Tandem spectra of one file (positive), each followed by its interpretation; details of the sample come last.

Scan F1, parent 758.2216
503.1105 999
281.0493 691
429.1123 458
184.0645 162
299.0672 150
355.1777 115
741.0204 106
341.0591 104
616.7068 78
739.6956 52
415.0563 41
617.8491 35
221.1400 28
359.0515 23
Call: Reads as siloxane background ion. A better scan would help confirm this. Estimated probability 0.93. Observed at 22.9 min.

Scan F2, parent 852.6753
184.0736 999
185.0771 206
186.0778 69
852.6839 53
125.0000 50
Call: Likely the lipid PC O-42:5 (C50H92NO7P, [M+H]+). The selected precursor is its M+2 isotope peak. Estimated probability 0.76. Observed at 22.9 min.

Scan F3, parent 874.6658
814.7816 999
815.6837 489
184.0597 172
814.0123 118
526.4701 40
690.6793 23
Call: Tentative composition C52H93NO7P+. A better scan would help confirm this. Much of the strong signal is not assigned to this ion. Observed at 22.9 min.

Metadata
Sample origin: Homo sapiens
Instrument: LTQ Velos ETD
Study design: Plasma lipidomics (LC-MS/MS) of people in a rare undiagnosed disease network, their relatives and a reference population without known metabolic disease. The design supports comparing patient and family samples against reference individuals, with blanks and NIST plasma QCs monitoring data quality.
This injection: clinical group: reference population, no known metabolic disease; method: LC-MS/MS lipidomics positive mode; material: blood plasma
Dataset: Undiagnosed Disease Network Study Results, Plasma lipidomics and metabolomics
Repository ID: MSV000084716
